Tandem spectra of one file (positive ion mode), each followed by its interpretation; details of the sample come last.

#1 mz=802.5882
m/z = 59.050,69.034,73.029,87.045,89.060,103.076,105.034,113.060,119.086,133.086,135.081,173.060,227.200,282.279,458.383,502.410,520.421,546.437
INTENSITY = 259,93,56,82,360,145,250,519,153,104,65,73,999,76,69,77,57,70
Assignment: Fragments with one fitting formula: 119.086 C9H11+, 113.060 C6H9O2+, 103.076 C5H11O2+, 89.060 C4H9O2+, 87.045 C4H7O2+, 73.029 C3H5O2+, 69.034 C4H5O+, 59.050 C3H7O+. Commonly read as 89.060 (polyethylene glycol unit), though other structures fit. No confident formula. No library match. Elutes at 24.6 min.

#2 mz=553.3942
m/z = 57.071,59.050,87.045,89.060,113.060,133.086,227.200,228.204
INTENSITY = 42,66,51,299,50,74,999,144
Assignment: Fragments with one fitting formula: 89.060 C4H9O2+, 87.045 C4H7O2+, 59.050 C3H7O+. Commonly read as 89.060 (polyethylene glycol unit), though other structures fit. No confident formula. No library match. Elutes at 24.6 min.

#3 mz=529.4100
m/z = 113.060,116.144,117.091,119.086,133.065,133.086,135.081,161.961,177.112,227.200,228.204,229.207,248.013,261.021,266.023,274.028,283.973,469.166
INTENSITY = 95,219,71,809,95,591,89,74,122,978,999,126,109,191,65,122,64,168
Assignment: Fragments with one fitting formula: 135.081 C9H11O+, 119.086 C9H11+, 117.091 C6H13O2+, 116.144 C7H18N+, 113.060 C6H9O2+. No confident formula. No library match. Elutes at 24.6 min.

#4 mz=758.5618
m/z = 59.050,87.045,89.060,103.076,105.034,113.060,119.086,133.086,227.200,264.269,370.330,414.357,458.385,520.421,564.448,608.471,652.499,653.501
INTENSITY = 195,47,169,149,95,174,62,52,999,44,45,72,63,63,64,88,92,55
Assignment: Fragments with one fitting formula: 119.086 C9H11+, 113.060 C6H9O2+, 103.076 C5H11O2+, 89.060 C4H9O2+, 59.050 C3H7O+. Commonly read as 89.060 (polyethylene glycol unit), though other structures fit. No confident formula. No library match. Elutes at 24.7 min.

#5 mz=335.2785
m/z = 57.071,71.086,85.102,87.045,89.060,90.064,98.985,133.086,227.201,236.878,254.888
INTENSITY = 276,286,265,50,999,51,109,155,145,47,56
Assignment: Fragments with one fitting formula: 89.060 C4H9O2+, 87.045 C4H7O2+, 85.102 C6H13+, 71.086 C5H11+, 57.071 C4H9+. Commonly read as 89.060 (polyethylene glycol unit), though other structures fit. No confident formula. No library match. Elutes at 24.6 min.

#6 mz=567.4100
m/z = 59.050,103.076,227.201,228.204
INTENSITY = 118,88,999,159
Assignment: Fragments with one fitting formula: 103.076 C5H11O2+, 59.050 C3H7O+. No confident formula. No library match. Elutes at 24.6 min.

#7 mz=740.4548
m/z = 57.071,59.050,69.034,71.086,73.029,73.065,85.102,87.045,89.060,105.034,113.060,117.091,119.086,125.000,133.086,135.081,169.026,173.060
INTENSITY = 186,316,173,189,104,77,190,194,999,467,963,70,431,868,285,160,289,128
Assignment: Fragments with one fitting formula: 119.086 C9H11+, 117.091 C6H13O2+, 113.060 C6H9O2+, 89.060 C4H9O2+, 87.045 C4H7O2+, 85.102 C6H13+, 73.065 C4H9O+, 73.029 C3H5O2+, 71.086 C5H11+, 69.034 C4H5O+, 59.050 C3H7O+, 57.071 C4H9+. Commonly read as 89.060 (polyethylene glycol unit), though other structures fit. No confident formula. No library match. Elutes at 24.6 min.

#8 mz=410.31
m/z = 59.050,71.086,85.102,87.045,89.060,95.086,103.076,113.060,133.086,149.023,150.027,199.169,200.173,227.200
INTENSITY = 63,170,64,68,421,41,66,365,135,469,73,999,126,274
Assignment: Fragments with one fitting formula: 113.060 C6H9O2+, 103.076 C5H11O2+, 89.060 C4H9O2+, 87.045 C4H7O2+, 85.102 C6H13+, 71.086 C5H11+, 59.050 C3H7O+. Commonly read as 89.060 (polyethylene glycol unit), though other structures fit. No confident formula. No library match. Elutes at 24.7 min.

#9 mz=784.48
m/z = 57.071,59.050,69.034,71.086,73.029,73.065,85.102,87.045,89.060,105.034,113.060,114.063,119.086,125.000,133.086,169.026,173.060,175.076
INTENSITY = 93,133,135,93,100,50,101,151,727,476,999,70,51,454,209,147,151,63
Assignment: Fragments with one fitting formula: 119.086 C9H11+, 113.060 C6H9O2+, 89.060 C4H9O2+, 87.045 C4H7O2+, 85.102 C6H13+, 73.065 C4H9O+, 73.029 C3H5O2+, 71.086 C5H11+, 69.034 C4H5O+, 59.050 C3H7O+, 57.071 C4H9+. Commonly read as 89.060 (polyethylene glycol unit), though other structures fit. No confident formula. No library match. Elutes at 24.7 min.

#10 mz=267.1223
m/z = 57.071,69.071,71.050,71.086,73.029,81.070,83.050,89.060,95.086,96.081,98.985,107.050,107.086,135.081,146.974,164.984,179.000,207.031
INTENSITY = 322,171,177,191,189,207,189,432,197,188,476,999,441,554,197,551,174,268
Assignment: Fragments with one fitting formula: 107.086 C8H11+, 107.050 C7H7O+, 96.081 C6H10N+, 95.086 C7H11+, 89.060 C4H9O2+, 83.050 C5H7O+, 81.070 C6H9+, 73.029 C3H5O2+, 71.086 C5H11+, 71.050 C4H7O+, 69.071 C5H9+, 57.071 C4H9+. Commonly read as 89.060 (polyethylene glycol unit), though other structures fit. No confident formula. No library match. Elutes at 24.7 min.

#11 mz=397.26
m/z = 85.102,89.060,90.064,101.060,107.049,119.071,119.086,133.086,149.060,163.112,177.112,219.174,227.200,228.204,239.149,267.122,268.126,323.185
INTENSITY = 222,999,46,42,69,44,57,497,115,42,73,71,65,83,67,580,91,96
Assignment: Fragments with one fitting formula: 119.086 C9H11+, 107.049 C7H7O+, 89.060 C4H9O2+, 85.102 C6H13+. Commonly read as 89.060 (polyethylene glycol unit), though other structures fit. No confident formula. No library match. Elutes at 24.6 min.

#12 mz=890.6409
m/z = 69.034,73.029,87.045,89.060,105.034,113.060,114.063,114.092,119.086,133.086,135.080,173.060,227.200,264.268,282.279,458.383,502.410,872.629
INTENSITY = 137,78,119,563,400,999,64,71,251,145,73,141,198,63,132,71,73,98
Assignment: Fragments with one fitting formula: 119.086 C9H11+, 114.092 C6H12NO+, 113.060 C6H9O2+, 89.060 C4H9O2+, 87.045 C4H7O2+, 73.029 C3H5O2+, 69.034 C4H5O+. Commonly read as 89.060 (polyethylene glycol unit), though other structures fit. No confident formula. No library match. Elutes at 24.6 min.

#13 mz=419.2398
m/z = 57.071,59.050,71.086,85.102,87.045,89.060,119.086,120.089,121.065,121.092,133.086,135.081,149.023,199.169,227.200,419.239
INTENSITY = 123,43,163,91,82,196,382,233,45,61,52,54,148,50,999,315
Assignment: Fragments with one fitting formula: 119.086 C9H11+, 89.060 C4H9O2+, 87.045 C4H7O2+, 85.102 C6H13+, 71.086 C5H11+, 57.071 C4H9+. Commonly read as 89.060 (polyethylene glycol unit), though other structures fit. No confident formula. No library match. Elutes at 24.7 min.

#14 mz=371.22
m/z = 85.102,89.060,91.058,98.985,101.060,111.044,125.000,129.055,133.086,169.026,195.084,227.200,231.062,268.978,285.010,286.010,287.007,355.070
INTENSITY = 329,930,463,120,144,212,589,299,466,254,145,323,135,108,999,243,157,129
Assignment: Fragments with one fitting formula: 111.044 C6H7O2+, 101.060 C5H9O2+, 89.060 C4H9O2+, 85.102 C6H13+. Commonly read as 89.060 (polyethylene glycol unit), though other structures fit. No confident formula. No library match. Elutes at 24.7 min.

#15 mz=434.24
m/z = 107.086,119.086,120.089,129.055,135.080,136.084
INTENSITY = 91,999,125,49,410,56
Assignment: Fragments with one fitting formula: 119.086 C9H11+, 107.086 C8H11+. No confident formula. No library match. Elutes at 24.7 min.

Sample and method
Organism or sample type: Theonella swinhoei
Mass spectrometer: Q Exactive
Preparation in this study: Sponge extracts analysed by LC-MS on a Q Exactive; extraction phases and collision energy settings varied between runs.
Dataset: Theonella swinhoei (white chemotype)
